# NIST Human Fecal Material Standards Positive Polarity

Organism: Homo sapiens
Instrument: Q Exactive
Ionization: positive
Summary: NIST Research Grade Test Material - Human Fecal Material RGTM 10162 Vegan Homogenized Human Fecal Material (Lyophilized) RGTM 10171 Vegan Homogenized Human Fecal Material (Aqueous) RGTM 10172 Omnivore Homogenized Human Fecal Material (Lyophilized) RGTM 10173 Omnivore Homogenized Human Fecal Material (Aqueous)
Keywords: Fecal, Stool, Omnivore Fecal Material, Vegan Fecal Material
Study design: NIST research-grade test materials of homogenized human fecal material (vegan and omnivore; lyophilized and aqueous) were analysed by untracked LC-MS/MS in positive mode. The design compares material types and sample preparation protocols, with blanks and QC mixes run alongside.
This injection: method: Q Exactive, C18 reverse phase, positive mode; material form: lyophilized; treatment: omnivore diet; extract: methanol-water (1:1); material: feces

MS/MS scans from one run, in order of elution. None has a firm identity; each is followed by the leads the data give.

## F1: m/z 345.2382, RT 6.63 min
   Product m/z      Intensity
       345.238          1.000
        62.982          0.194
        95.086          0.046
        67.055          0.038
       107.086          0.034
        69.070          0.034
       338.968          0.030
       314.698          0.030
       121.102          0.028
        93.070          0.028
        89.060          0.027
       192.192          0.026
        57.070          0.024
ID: Low-mass fragments fit 121.102 C9H13+, 107.086 C8H11+, 95.086 C7H11+, 93.070 C7H9+, 89.060 C4H9O2+, 69.070 C5H9+, 67.055 C5H7+, 57.070 C4H9+. No confident formula. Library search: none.

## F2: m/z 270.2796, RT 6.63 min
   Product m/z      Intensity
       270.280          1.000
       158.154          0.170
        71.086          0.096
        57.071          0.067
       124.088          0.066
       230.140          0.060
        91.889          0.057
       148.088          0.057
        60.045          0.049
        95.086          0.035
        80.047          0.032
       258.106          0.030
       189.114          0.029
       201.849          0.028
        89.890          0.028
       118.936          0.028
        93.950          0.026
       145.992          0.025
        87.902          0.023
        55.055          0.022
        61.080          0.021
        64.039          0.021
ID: Tentative composition C17H36NO+.

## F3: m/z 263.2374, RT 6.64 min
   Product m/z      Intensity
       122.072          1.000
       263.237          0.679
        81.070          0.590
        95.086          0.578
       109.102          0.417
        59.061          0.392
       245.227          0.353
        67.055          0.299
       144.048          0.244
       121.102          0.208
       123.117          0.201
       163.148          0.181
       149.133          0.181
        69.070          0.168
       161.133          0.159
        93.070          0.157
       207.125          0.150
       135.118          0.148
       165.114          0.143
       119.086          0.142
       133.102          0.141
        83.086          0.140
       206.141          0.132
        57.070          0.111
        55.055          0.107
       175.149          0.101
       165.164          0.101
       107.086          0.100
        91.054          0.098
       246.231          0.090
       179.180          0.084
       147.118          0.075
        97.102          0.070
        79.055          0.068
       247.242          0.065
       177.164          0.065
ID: Composition C18H31O+; not identified further. Confidence 1.00.
Peak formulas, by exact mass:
55.055 C4H7+
57.070 C4H9+
67.055 C5H7+
69.070 C5H9+
79.055 C6H7+
81.070 C6H9+
83.086 C6H11+
91.054 C7H7+
93.070 C7H9+
95.086 C7H11+
97.102 C7H13+
107.086 C8H11+
109.102 C8H13+
119.086 C9H11+
121.102 C9H13+
123.117 C9H15+
133.102 C10H13+
135.118 C10H15+
147.118 C11H15+
149.133 C11H17+
161.133 C12H17+
163.148 C12H19+
165.164 C12H21+ (C6H10O lost)
175.149 C13H19+ (C5H12O lost)
177.164 C13H21+ (C5H10O lost)
179.180 C13H23+ (C5H8O lost)
245.227 C18H29+ (H2O lost)
263.237 C18H31O+ precursor

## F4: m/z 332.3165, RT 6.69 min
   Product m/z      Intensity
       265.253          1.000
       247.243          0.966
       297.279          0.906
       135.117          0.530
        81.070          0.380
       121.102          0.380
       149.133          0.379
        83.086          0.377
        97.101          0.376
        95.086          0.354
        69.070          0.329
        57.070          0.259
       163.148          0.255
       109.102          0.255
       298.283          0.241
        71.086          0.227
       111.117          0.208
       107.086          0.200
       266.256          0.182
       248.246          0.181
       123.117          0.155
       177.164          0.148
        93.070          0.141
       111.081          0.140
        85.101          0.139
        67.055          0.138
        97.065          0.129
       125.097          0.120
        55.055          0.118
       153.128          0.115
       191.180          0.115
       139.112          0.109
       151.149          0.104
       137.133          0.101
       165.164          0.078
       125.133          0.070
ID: Tentatively methyl 11-hydroxyoctadecanoate, CCCCCCCC(O)CCCCCCCCCC(=O)OC or a related isomer (C19H38O3, [M+NH4]+). Likely class: Fatty Acyls. Confidence 0.51.
Chance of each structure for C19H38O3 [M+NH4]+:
0.14 Methyl 12-hydroxyoctadecanoate, CCCCCCC(O)CCCCCCCCCCC(=O)OC
0.10 methyl 10-hydroxyoctadecanoate, CCCCCCCCC(O)CCCCCCCCC(=O)OC
0.08 methyl (9R)-9-hydroxyoctadecanoate, CCCCCCCCCC(O)CCCCCCCC(=O)OC
0.07 methyl 11-hydroxyoctadecanoate, CCCCCCCC(O)CCCCCCCCCC(=O)OC
0.03 methyl 13-hydroxyoctadecanoate, CCCCCC(O)CCCCCCCCCCCC(=O)OC
0.58 something else
Peak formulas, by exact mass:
55.055 C4H7+
57.070 C4H9+
67.055 C5H7+
69.070 C5H9+
71.086 C5H11+
81.070 C6H9+
83.086 C6H11+
85.101 C6H13+
93.070 C7H9+
95.086 C7H11+
97.065 C6H9O+
97.101 C7H13+
107.086 C8H11+
109.102 C8H13+
111.081 C7H11O+
111.117 C8H15+
121.102 C9H13+
123.117 C9H15+
125.097 C8H13O+
125.133 C9H17+
135.117 C10H15+
137.133 C10H17+
139.112 C9H15O+
149.133 C11H17+
151.149 C11H19+
153.128 C10H17O+
163.148 C12H19+
165.164 C12H21+
177.164 C13H21+
247.243 C18H31+ (CH11NO3 lost)
265.253 C18H33O+ (CH9NO2 lost)
297.279 C19H37O2+ (H2O + NH3 lost)

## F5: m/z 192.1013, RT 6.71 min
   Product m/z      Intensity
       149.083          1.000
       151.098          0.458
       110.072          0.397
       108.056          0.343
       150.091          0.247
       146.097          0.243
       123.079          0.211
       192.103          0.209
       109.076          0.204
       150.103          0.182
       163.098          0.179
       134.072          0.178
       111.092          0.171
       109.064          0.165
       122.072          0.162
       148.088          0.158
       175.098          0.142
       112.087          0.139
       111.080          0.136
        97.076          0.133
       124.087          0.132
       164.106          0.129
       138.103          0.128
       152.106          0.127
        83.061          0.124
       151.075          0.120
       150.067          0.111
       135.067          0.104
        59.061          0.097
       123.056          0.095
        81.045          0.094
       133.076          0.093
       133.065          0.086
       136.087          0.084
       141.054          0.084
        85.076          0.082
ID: Losses from the precursor: CO to 164.106, C2H2O to 150.091. Low-mass fragments fit 163.098 C8H11N4+, 151.098 C7H11N4+, 150.103 C8H12N3+, 149.083 C7H9N4+, 148.088 C8H10N3+, 146.097 C10H12N+, 138.103 C7H12N3+, 136.087 C7H10N3+, 135.067 C6H7N4+, 134.072 C7H8N3+, 133.076 C8H9N2+, 124.087 C6H10N3+, 123.056 C6H7N2O+, 122.072 C6H8N3+, 112.087 C5H10N3+, 111.092 C6H11N2+, 97.076 C5H9N2+, 85.076 C4H9N2+, 83.061 C4H7N2+, 59.061 C2H7N2+. No confident formula. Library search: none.

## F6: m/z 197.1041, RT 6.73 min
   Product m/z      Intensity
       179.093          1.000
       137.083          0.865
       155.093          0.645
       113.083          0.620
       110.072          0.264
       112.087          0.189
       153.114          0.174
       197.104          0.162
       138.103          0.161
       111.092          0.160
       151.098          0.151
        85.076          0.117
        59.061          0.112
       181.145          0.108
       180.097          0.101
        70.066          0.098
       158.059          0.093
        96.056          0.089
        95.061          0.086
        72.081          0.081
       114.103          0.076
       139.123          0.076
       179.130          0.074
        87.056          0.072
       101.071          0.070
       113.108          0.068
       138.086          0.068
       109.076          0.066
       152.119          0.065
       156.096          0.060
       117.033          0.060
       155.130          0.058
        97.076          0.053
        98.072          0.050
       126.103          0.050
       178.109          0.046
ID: Likely formula C8H12N4O2 ([M+H]+, ion C8H13N4O2+). Confidence 0.87.
Peak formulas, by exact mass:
59.061 C2H7N2+
70.066 C4H8N+
72.081 C4H10N+
85.076 C4H9N2+
87.056 C3H7N2O+
95.061 C5H7N2+
96.056 C4H6N3+
97.076 C5H9N2+
98.072 C4H8N3+ (C4H5NO2 lost)
101.071 C4H9N2O+ (C4H4N2O lost)
109.076 C6H9N2+ (C2H4N2O2 lost)
110.072 C5H8N3+ (C3H5NO2 lost)
111.092 C6H11N2+ (C2H2N2O2 lost)
112.087 C5H10N3+ (C3H3NO2 lost)
113.083 C4H9N4+ (C4H4O2 lost)
113.108 C6H13N2+ (C2N2O2 lost)
114.103 C5H12N3+ (C3HNO2 lost)
126.103 C6H12N3+ (C2HNO2 lost)
137.083 C6H9N4+ (C2H4O2 lost)
138.103 C7H12N3+ (CHNO2 lost)
151.098 C7H11N4+ (CH2O2 lost)
153.114 C7H13N4+ (CO2 lost)
155.093 C6H11N4O+ (C2H2O lost)
179.093 C8H11N4O+ (H2O lost)
197.104 C8H13N4O2+ precursor

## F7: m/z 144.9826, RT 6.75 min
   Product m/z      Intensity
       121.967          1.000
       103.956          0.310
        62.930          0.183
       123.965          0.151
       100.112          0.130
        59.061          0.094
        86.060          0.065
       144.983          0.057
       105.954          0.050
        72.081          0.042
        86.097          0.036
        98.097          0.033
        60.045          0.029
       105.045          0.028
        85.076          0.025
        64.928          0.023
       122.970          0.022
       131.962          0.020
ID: Likely inorganic or metal-containing ion. Confidence 0.80.

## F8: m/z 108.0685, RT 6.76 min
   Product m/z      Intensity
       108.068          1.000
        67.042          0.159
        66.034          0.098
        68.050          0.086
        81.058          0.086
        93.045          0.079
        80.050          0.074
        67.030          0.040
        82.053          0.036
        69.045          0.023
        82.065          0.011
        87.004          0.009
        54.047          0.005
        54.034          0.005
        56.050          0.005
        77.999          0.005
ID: Losses from the precursor: HCN to 81.058. Low-mass fragments fit 93.045 C5H5N2+, 80.050 C5H6N+, 69.045 C3H5N2+, 68.050 C4H6N+, 67.030 C3H3N2+, 66.034 C4H4N+. No confident formula. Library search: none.

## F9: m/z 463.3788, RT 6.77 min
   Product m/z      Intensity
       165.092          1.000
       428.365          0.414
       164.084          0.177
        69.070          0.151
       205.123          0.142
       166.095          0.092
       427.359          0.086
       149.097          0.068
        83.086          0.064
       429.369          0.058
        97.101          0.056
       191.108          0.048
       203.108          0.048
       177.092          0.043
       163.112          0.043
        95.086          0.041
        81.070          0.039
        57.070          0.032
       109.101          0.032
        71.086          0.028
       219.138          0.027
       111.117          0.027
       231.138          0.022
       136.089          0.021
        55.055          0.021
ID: Tentatively Cc1c(C)c2c(c(C)c1O)CCC(C)(CCCC(C)CCCC(C)(O)CCCC(C)(C)O)O2 or a related isomer (C29H50O4, [M+H]+). Likely class: Prenol lipids. Confidence 0.51.
Chance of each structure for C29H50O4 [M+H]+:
0.14 Cc1c(C)c2c(c(C)c1O)CCC(C)(CCCC(C)CCCC(C)(O)CCCC(C)(C)O)O2
0.05 Cc1c(C)c2c(c(C)c1O)CCC(C)(CCCC(C)CC(O)CC(C)CCCC(C)(C)O)O2
0.81 something else
Peak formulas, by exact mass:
69.070 C5H9+
83.086 C6H11+
95.086 C7H11+
97.101 C7H13+
149.097 C10H13O+
163.112 C11H15O+
164.084 C10H12O2+•
165.092 C10H13O2+
177.092 C11H13O2+
191.108 C12H15O2+
203.108 C13H15O2+
205.123 C13H17O2+
427.359 C29H47O2+ (2 H2O lost)
428.365 C29H48O2+•

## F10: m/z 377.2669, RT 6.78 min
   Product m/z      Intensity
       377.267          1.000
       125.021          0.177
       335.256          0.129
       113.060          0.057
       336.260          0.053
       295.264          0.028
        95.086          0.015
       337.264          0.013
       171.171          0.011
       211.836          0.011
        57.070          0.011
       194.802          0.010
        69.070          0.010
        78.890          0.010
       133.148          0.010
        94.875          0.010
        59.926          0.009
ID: Likely formula C21H38O4 ([M+Na]+, ion C21H38NaO4+). A better scan would help confirm this. Confidence 0.72.
Chance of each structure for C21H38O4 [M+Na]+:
0.39 Persenone B, CCCCCCCCCCCCCC=CC(=O)CC(O)COC(C)=O
0.61 something else
Peak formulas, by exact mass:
57.070 C4H9+
69.070 C5H9+
95.086 C7H11+
113.060 C6H9O2+
125.021 C4H6NaO3+
295.264 C19H35O2+ (C2H3NaO2 lost)
335.256 C19H36NaO3+ (C2H2O lost)
377.267 C21H38NaO4+ precursor

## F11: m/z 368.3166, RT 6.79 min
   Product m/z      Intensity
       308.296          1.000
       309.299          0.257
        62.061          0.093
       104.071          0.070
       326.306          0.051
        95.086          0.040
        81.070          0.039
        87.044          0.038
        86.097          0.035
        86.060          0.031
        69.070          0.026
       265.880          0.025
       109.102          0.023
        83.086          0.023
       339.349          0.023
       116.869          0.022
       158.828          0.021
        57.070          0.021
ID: Tentatively 2-[[(Z)-octadec-9-enoyl]amino]ethyl acetate, CCCCCCCCC=CCCCCCCCC(=O)NCCOC(C)=O or a related isomer (C22H41NO3, [M+H]+). Likely class: Fatty Acyls. Confidence 0.62.
Chance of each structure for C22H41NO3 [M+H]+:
0.62 2-[[(Z)-octadec-9-enoyl]amino]ethyl acetate, CCCCCCCCC=CCCCCCCCC(=O)NCCOC(C)=O
0.38 something else
Peak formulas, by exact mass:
62.061 C2H8NO+
95.086 C7H11+
104.071 C4H10NO2+
308.296 C20H38NO+ (C2H4O2 lost)
326.306 C20H40NO2+ (C2H2O lost)

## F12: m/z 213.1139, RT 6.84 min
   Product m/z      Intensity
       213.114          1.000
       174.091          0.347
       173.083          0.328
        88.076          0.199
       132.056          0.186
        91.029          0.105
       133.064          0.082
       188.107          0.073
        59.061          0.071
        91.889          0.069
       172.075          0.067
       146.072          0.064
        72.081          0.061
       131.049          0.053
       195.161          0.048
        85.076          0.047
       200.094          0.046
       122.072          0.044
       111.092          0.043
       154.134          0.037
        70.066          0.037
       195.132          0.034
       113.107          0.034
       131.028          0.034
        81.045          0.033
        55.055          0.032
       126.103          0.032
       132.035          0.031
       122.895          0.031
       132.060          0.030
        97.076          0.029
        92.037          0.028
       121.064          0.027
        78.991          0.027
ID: Tentative composition C12H13N4+. Confidence 0.54.
Peak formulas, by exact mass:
55.055 C4H7+
59.061 C2H7N2+
70.066 C4H8N+
81.045 C4H5N2+
85.076 C4H9N2+
91.029 C5H3N2+
97.076 C5H9N2+
122.072 C6H8N3+ (C6H5N lost)
131.049 C7H5N3+•
132.056 C7H6N3+ (C5H7N lost)
133.064 C7H7N3+•
146.072 C8H8N3+ (C4H5N lost)
172.075 C9H8N4+•
173.083 C9H9N4+ (C3H4 lost)
174.091 C9H10N4+•
188.107 C10H12N4+•
213.114 C12H13N4+ precursor

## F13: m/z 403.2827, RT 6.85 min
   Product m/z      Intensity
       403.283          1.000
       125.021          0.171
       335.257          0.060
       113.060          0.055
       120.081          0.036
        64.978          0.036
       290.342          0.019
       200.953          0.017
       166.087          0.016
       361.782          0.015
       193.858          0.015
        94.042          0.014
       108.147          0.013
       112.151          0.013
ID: Low-mass fragments fit 120.081 C8H10N+, 113.060 C6H9O2+. Commonly read as 120.081 (phenylalanine immonium), though other structures fit. No confident formula. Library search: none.

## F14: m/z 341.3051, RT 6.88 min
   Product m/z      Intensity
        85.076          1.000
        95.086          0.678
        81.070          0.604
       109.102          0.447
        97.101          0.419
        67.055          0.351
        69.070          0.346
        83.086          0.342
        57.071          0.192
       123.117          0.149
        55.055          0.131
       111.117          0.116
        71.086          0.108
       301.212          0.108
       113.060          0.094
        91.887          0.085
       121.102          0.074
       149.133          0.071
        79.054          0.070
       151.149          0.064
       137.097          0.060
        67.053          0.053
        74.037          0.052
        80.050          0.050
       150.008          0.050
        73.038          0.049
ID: Tentative composition C21H41O3+. Confidence 0.83.
Peak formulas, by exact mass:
55.055 C4H7+
57.071 C4H9+
67.055 C5H7+
69.070 C5H9+
71.086 C5H11+
79.054 C6H7+
81.070 C6H9+
83.086 C6H11+
95.086 C7H11+
97.101 C7H13+
109.102 C8H13+
111.117 C8H15+
113.060 C6H9O2+
121.102 C9H13+
123.117 C9H15+
137.097 C9H13O+
149.133 C11H17+
151.149 C11H19+

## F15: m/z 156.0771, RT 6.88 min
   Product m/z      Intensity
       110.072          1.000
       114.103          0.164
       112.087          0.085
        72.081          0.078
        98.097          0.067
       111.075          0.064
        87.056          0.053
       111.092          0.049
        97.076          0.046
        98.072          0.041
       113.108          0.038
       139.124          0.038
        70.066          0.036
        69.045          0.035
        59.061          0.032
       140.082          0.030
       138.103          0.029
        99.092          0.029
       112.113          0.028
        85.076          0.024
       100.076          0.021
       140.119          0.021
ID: [M+H]+ of C6H9N3O2; best candidate, uncertain: histidine, NC(Cc1c[nH]cn1)C(=O)O. Confidence 0.63.
Chance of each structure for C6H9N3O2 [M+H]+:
0.63 histidine, NC(Cc1c[nH]cn1)C(=O)O
0.37 something else
Peak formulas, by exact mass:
72.081 C4H10N+ (C2N2O2 lost)
87.056 C3H7N2O+ (C3H3NO lost)
97.076 C5H9N2+ (CHNO2 lost)
98.072 C4H8N3+ (C2H2O2 lost)
110.072 C5H8N3+ (CH2O2 lost)
112.087 C5H10N3+ (CO2 lost)

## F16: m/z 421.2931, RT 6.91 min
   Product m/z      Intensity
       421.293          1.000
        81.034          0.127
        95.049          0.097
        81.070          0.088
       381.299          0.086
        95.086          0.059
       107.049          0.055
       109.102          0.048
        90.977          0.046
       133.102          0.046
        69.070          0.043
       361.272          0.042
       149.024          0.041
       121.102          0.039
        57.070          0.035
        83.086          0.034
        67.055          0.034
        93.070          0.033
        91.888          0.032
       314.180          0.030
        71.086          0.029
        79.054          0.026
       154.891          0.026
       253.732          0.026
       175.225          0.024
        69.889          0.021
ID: Tentative composition C23H42NaO5+. Confidence 0.63.
Peak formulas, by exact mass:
57.070 C4H9+
67.055 C5H7+
69.070 C5H9+
71.086 C5H11+
79.054 C6H7+
81.034 C5H5O+
81.070 C6H9+
83.086 C6H11+
93.070 C7H9+
95.049 C6H7O+
95.086 C7H11+
107.049 C7H7O+
109.102 C8H13+
121.102 C9H13+
133.102 C10H13+
361.272 C21H38NaO3+ (C2H4O2 lost)
421.293 C23H42NaO5+ precursor
